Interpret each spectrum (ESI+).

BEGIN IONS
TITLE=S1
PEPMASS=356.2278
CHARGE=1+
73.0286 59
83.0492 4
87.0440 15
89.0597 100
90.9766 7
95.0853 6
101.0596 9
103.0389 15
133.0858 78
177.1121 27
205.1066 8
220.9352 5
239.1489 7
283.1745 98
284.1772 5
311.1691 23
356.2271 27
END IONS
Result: Mass differences fit C2H7N to 311.1691. Ion formula probably C15H34NO8+. Another ion of the same compound would help confirm this. tR 136 s.

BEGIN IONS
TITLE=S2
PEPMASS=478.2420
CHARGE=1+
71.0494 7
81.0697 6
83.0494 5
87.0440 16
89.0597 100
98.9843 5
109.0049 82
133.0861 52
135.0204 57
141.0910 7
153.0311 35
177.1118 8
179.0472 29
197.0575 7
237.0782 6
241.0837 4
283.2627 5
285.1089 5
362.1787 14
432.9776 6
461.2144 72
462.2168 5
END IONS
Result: Mass differences fit NH3 to 461.2144. Fragments with one fitting formula: 141.0910 C8H13O2+, 89.0597 C4H9O2+, 87.0440 C4H7O2+, 81.0697 C6H9+, 71.0494 C4H7O+. Formula candidates: C23H37NNaO8+ (95% of fragment height). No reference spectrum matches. tR 137 s.

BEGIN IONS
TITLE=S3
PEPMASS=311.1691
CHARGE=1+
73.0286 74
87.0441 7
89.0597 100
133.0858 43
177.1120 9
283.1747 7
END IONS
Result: Likely O=COCCOCCOCCOCCOCCOCCO (C13H26O8, [M+H]+). tR 137 s.
Chance of each structure for C13H26O8 [M+H]+: 0.71 O=COCCOCCOCCOCCOCCOCCO; 0.03 O=C(O)CCOCCOCCOCCOCCOCCO; 0.26 something else

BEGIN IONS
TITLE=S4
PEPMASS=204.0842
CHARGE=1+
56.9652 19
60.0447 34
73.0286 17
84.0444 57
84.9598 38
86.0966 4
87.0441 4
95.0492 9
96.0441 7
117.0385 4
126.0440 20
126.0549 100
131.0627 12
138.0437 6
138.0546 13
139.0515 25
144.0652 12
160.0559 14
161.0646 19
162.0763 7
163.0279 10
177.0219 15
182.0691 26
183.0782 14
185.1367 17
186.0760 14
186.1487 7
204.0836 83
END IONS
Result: Fragments with one fitting formula: 162.0763 C6H12NO4+, 60.0447 C2H6NO+. No confident formula. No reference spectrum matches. tR 138 s.

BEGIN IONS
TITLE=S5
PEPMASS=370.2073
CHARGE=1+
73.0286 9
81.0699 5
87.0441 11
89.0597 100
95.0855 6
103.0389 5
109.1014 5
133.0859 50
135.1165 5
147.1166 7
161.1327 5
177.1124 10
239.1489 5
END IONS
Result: Ion formula probably C15H32NO9+. Another ion of the same compound would help confirm this. tR 139 s.

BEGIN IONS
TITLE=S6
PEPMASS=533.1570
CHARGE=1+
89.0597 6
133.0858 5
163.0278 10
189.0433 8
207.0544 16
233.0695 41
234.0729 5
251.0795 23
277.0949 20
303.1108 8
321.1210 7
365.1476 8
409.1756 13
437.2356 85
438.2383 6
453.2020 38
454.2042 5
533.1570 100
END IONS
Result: Fragments with one fitting formula: 89.0597 C4H9O2+. No confident formula. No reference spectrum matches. tR 139 s.

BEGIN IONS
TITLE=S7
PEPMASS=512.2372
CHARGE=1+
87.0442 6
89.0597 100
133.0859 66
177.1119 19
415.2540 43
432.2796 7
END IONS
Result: Main product ions: 415.2540 C18H39O10+, 89.0597 C4H9O2+. Likely O=S(=O)(O)OCCOCCOCCOCCOCCOCCOCCOCCOCCO (C18H38O13S, [M+NH4]+). tR 140 s.
Chance of each structure for C18H38O13S [M+NH4]+: 0.72 O=S(=O)(O)OCCOCCOCCOCCOCCOCCOCCOCCOCCO; 0.28 something else

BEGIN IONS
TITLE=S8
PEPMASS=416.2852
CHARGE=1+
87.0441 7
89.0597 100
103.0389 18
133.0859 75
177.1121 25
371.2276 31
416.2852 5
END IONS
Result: Mass differences fit C2H7N to 371.2276. Main product ions: 371.2276 C16H35O9+, 177.1121 C8H17O4+, 89.0597 C4H9O2+. Ion C18H42NO9+, likely [M+NH4]+ of C18H38O9; structure open. tR 141 s.
Chance of each structure for C18H38O9 [M+NH4]+: 0.41 3,6,9,12,15,18,21,24-octaoxahexacosan-1-ol, CCOCCOCCOCCOCCOCCOCCOCCOCCO; 0.59 something else

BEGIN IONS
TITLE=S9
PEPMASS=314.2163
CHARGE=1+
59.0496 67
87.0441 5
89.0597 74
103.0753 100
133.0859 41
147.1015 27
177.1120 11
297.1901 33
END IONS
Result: Mass differences fit NH3 to 297.1901. Fragments: 297.1901 C13H29O7+, 147.1015 C7H15O3+, 103.0753 C5H11O2+, 89.0597 C4H9O2+, 87.0441 C4H7O2+, 59.0496 C3H7O+. Likely hexaethylene glycol monomethyl ether, COCCOCCOCCOCCOCCOCCO (C13H28O7, [M+NH4]+). tR 141 s.
Chance of each structure for C13H28O7 [M+NH4]+: 0.78 hexaethylene glycol monomethyl ether, COCCOCCOCCOCCOCCOCCO; 0.22 something else

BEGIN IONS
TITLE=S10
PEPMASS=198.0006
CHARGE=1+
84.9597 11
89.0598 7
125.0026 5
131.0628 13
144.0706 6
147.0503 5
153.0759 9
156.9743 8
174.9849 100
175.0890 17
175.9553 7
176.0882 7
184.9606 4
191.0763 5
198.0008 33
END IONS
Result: No confident formula. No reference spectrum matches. tR 141 s.

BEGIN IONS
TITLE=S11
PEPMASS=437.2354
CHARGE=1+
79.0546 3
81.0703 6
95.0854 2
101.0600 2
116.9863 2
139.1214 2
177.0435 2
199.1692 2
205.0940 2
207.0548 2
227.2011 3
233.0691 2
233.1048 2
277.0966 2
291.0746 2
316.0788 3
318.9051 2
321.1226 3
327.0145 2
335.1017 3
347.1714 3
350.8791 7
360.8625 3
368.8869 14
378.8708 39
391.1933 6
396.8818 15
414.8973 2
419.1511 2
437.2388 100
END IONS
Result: Mass differences fit C2H6O to 391.1933. Fragments with one fitting formula: 81.0703 C6H9+, 79.0546 C6H7+. No confident formula. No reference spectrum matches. tR 141 s.

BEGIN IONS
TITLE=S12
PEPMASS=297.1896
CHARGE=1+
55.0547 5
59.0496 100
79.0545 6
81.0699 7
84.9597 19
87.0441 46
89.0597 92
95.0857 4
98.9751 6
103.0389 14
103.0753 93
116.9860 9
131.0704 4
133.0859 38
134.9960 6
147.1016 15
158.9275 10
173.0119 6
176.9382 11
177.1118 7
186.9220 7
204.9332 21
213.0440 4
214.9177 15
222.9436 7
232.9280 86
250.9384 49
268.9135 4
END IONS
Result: Fragment formulas: 103.0753 C5H11O2+, 89.0597 C4H9O2+, 59.0496 C3H7O+. Likely hexaethylene glycol monomethyl ether, COCCOCCOCCOCCOCCOCCO (C13H28O7, [M+H]+). tR 142 s.
Chance of each structure for C13H28O7 [M+H]+: 0.72 hexaethylene glycol monomethyl ether, COCCOCCOCCOCCOCCOCCO; 0.28 something else

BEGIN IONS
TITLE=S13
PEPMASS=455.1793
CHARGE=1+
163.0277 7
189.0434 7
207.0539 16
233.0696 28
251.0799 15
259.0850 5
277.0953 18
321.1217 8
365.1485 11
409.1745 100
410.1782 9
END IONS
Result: Likely metal adduct ion. tR 142 s.

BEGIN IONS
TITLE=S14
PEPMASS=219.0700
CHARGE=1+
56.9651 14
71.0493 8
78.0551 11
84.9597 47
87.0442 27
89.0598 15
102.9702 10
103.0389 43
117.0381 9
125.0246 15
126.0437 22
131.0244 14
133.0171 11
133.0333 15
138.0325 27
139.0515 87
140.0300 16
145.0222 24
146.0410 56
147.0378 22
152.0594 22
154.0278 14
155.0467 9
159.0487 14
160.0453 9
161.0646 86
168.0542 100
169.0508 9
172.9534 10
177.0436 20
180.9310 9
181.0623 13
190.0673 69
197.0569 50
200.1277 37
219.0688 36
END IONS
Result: Mass differences fit C2H4O2 to 159.0487. Fragments with one fitting formula: 103.0389 C4H7O3+, 89.0598 C4H9O2+, 87.0442 C4H7O2+, 71.0493 C4H7O+. No confident formula. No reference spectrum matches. tR 143 s.

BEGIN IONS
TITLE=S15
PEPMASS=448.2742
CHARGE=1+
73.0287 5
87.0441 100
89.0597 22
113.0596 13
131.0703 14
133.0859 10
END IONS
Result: Ion formula probably C18H42NO11+. tR 146 s.

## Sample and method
Source: Homo sapiens
Instrument: Q Exactive
Study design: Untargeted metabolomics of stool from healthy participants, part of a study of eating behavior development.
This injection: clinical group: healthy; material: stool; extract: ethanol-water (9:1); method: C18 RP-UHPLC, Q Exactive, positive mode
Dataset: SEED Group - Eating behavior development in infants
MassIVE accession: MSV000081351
